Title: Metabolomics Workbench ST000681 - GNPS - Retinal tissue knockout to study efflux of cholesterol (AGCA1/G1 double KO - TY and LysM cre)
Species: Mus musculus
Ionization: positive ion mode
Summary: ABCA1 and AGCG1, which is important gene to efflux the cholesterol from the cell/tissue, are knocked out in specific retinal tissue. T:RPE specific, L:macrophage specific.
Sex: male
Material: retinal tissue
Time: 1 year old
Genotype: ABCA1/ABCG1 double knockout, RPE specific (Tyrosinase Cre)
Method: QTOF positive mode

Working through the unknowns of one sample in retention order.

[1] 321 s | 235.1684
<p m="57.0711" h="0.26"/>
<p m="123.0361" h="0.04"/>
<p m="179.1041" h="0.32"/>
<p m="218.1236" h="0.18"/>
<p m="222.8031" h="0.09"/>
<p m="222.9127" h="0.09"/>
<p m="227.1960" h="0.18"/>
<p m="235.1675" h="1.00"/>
Ion formula probably C15H23O2+.

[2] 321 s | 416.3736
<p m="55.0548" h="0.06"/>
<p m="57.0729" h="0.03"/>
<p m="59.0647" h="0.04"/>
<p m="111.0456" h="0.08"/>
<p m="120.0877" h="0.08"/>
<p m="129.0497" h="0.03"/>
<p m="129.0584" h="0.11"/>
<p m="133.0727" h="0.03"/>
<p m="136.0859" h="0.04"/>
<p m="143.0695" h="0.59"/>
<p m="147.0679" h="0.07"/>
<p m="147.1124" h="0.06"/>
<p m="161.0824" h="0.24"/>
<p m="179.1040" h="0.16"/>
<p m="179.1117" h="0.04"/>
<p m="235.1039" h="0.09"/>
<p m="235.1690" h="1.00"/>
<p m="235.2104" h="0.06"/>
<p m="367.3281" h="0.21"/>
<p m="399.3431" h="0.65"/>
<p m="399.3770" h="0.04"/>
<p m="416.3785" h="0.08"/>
Ion formula probably C24H50NO4+. This spectrum alone may not be enough to confirm it.

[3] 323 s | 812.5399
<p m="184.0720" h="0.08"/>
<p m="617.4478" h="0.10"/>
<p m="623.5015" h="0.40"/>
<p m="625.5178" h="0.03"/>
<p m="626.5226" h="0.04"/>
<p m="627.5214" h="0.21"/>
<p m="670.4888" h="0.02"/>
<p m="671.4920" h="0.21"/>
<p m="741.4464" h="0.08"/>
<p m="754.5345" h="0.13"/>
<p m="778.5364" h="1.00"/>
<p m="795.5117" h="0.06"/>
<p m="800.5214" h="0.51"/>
Ion formula probably C44H79NO10P+.

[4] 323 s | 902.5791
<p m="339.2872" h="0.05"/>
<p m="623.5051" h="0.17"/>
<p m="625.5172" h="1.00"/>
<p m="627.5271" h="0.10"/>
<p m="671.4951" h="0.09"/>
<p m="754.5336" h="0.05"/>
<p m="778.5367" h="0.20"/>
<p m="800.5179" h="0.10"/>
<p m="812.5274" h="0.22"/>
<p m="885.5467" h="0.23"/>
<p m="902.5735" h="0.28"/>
Ion formula probably C47H85NO13P+. A better scan would help confirm this. Estimated probability 0.81.
Peak formulas, by exact mass: 339.2872: C21H39O3+; 885.5467: C47H82O13P+ (NH3 lost); 902.5735: C47H85NO13P+ precursor

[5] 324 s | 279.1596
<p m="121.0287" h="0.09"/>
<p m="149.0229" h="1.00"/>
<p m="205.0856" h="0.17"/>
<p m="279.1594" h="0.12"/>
Tentatively Dibutyl phthalate, CCCCOC(=O)c1ccccc1C(=O)OCCCC or a related isomer (C16H22O4, [M+H]+). Class: Benzene and substituted derivatives. Estimated probability 0.52.
Peak formulas, by exact mass: 121.0287: C7H5O2+; 149.0229: C8H5O3+; 205.0856: C12H13O3+ (C4H10O lost); 279.1594: C16H23O4+ precursor
Possible structures for C16H22O4 [M+H]+ (probability): Octyl hydrogen phthalate, CCCCCCCCOC(=O)c1ccccc1C(=O)O, p=30%; Dibutyl phthalate, CCCCOC(=O)c1ccccc1C(=O)OCCCC, p=12%; Diisobutyl phthalate, CC(C)COC(=O)c1ccccc1C(=O)OCC(C)C, p=6%; Butyl isobutyl phthalate, CCCCOC(=O)c1ccccc1C(=O)OCC(C)C, p=4%; not listed, p=48%

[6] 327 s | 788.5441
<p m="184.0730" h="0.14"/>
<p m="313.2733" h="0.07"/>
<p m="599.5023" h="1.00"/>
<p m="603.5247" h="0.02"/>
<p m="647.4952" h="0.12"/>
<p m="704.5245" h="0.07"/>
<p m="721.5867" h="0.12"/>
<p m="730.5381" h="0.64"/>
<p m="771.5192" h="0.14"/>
Ion formula probably C42H79NO10P+. Estimated probability 0.86.
Peak formulas, by exact mass: 184.0730: C5H15NO4P+; 313.2733: C19H37O3+; 599.5023: C39H67O4+; 704.5245: C38H75NO8P+ (C4H4O2 lost); 730.5381: C40H77NO8P+ (C2H2O2 lost); 771.5192: C42H76O10P+ (NH3 lost)

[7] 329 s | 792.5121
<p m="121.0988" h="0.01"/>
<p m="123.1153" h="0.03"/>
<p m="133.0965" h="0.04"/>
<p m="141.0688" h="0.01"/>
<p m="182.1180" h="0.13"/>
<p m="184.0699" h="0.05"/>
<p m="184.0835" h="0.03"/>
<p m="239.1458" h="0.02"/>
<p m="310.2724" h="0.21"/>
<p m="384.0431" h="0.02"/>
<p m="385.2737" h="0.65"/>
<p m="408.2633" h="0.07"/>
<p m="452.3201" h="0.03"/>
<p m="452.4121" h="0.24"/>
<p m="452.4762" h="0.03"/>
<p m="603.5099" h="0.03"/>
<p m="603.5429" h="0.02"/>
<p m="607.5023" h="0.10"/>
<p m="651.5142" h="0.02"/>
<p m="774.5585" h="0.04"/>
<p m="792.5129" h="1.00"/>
Ion formula probably C44H75NO9P+. This ion alone may not settle the call. Estimated probability 0.55.
Peak formulas, by exact mass: 182.1180: C10H16NO2+; 310.2724: C19H36NO2+; 452.4121: C28H54NO3+; 792.5129: C44H75NO9P+ precursor

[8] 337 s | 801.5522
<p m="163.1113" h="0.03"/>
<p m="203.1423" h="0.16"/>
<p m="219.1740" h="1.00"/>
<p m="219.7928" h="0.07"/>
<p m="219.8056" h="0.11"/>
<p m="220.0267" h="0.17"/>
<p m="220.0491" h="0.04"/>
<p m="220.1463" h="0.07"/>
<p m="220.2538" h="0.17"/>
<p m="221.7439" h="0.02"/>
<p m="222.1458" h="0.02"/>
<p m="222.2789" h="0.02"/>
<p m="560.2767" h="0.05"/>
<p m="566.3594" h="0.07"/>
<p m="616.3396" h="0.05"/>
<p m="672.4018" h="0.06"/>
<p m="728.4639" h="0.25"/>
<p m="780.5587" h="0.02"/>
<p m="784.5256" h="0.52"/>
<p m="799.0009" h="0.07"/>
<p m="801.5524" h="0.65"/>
[M+NH4]+ of C48H69N3O6; best candidate, uncertain: Irganox 3114, CC(C)(C)c1cc(Cn2c(=O)n(Cc3cc(C(C)(C)C)c(O)c(C(C)(C)C)c3)c(=O)n(Cc3cc(C(C)(C)C)c(O)c(C(C)(C)C)c3)c2=O)cc(C(C)(C)C)c1O. Class: Benzene and substituted derivatives. Estimated probability 0.65.
Peak formulas, by exact mass: 203.1423: C14H19O+; 219.1740: C15H23O+; 560.2767: C32H38N3O6+; 616.3396: C36H46N3O6+; 672.4018: C40H54N3O6+; 728.4639: C44H62N3O6+ (C4H11N lost); 784.5256: C48H70N3O6+ (NH3 lost); 801.5524: C48H73N4O6+ precursor
Possible structures for C48H69N3O6 [M+NH4]+ (probability): Irganox 3114, CC(C)(C)c1cc(Cn2c(=O)n(Cc3cc(C(C)(C)C)c(O)c(C(C)(C)C)c3)c(=O)n(Cc3cc(C(C)(C)C)c(O)c(C(C)(C)C)c3)c2=O)cc(C(C)(C)C)c1O, p=65%; not listed, p=35%

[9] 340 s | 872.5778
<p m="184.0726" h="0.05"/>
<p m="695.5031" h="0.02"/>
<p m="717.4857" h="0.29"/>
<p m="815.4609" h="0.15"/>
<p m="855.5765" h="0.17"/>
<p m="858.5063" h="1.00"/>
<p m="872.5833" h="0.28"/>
Ion formula probably C50H83NO9P+. This ion alone may not settle the call. Much of the strong signal is not assigned to this ion.

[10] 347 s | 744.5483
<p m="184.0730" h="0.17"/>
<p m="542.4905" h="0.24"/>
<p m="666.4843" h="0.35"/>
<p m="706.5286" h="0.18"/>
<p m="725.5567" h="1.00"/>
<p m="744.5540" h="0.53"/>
The ion is C41H79NO8P+.

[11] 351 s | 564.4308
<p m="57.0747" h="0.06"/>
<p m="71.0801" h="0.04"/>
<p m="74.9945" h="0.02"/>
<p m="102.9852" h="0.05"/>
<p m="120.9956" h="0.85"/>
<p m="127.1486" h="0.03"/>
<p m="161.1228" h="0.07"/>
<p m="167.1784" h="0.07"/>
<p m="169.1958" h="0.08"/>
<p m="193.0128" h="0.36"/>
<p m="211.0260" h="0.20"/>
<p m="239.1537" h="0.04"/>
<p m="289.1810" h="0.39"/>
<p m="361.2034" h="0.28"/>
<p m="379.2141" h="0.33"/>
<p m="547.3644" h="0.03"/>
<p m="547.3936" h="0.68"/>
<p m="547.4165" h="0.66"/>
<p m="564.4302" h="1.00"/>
The ion is C30H62NO6S+. A better scan would help confirm this.

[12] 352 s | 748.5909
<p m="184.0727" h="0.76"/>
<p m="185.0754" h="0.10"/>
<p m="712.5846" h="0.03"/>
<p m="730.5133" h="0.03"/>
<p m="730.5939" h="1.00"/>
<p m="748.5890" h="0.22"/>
Ion formula probably C41H83NO8P+. Much of the strong signal is not assigned to this ion.

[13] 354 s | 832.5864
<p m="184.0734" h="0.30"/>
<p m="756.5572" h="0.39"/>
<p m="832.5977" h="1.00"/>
Likely formula C48H82NO8P ([M+H]+, ion C48H83NO8P+). Class: Glycerophospholipids. Estimated probability 0.81.
Peak formulas, by exact mass: 184.0734: C5H15NO4P+; 756.5572: C42H79NO8P+ (C6H4 lost)

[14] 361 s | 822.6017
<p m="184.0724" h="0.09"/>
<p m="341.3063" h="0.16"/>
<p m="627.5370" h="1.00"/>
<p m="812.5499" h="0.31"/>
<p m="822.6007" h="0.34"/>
Ion formula probably C47H85NO8P+. A better scan would help confirm this. Estimated probability 0.75.
Peak formulas, by exact mass: 184.0724: C5H15NO4P+; 341.3063: C21H41O3+; 627.5370: C41H71O4+; 822.6007: C47H85NO8P+ precursor

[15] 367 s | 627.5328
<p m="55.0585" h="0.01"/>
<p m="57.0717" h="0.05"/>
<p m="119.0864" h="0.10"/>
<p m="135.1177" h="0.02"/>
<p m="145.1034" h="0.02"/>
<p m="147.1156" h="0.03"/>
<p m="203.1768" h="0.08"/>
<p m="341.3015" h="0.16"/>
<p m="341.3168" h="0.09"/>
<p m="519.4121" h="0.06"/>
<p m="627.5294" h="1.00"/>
Ion formula probably C39H72NaO4+. Estimated probability 0.62.
Peak formulas, by exact mass: 119.0864: C9H11+; 135.1177: C10H15+; 627.5294: C39H72NaO4+ precursor

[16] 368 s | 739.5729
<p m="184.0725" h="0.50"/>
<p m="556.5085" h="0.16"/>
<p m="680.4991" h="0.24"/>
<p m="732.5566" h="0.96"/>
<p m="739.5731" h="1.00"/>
Ion formula probably C40H81N2NaO6P+.

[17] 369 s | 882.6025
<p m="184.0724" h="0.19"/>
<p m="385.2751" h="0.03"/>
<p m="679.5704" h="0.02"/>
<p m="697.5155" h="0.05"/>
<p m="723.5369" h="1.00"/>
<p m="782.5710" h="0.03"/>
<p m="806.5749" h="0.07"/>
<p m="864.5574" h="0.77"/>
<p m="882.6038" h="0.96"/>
Likely formula C52H84NO8P ([M+H]+, ion C52H85NO8P+). Estimated probability 0.73.
Peak formulas, by exact mass: 184.0724: C5H15NO4P+; 806.5749: C46H81NO8P+ (C6H4 lost); 882.6038: C52H85NO8P+ precursor

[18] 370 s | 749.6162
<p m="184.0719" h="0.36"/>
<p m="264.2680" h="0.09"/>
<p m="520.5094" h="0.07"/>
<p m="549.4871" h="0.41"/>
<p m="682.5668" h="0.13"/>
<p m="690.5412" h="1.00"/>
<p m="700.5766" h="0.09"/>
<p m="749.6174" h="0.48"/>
Losses from the precursor: C3H9N to 690.5412. Tentative formulas, best first: C41H86N2O7P+ (score 0.24, explains 92%).

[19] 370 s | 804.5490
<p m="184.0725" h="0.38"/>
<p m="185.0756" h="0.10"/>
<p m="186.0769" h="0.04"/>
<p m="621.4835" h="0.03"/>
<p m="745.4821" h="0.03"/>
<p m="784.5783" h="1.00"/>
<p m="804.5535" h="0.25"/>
Ion formula probably C46H79NO8P+. Much of the strong signal is not assigned to this ion.

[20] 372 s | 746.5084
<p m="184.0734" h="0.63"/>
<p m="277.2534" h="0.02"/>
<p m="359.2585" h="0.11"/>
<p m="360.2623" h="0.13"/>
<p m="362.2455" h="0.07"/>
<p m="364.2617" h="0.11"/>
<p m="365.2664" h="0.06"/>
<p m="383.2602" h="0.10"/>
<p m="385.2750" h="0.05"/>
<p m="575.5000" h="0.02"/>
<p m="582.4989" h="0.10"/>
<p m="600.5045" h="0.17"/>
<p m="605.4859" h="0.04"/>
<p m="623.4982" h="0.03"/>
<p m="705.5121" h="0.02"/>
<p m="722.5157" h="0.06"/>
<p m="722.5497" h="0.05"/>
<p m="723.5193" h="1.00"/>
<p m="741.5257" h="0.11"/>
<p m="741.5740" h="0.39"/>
Ion formula probably C43H73NO7P+. A better scan would help confirm this.

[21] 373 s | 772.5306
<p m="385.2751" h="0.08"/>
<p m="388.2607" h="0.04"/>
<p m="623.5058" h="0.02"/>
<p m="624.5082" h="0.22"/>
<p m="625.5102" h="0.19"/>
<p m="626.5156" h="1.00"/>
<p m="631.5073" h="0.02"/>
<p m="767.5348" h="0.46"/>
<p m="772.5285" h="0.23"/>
Ion formula probably C45H75NO7P+. Class: Glycerophospholipids. Estimated probability 0.78.
Peak formulas, by exact mass: 385.2751: C25H37O3+; 772.5285: C45H75NO7P+ precursor

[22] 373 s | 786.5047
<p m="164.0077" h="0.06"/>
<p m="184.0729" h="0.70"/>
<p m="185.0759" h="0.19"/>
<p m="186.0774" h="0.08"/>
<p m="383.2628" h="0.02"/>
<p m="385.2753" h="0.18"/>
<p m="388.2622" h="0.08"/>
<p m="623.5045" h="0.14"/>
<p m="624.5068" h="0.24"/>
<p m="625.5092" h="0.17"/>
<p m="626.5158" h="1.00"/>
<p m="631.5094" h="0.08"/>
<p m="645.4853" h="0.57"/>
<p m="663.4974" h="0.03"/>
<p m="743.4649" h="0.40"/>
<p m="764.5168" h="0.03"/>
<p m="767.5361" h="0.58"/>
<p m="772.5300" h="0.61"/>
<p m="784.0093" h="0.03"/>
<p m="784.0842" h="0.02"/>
Ion formula probably C43H74NNaO8P+. Class: Glycerophospholipids. Estimated probability 0.87.
Peak formulas, by exact mass: 164.0077: C2H8NNaO4P+; 385.2753: C25H37O3+; 743.4649: C41H69NaO8P+ (C2H5N lost)
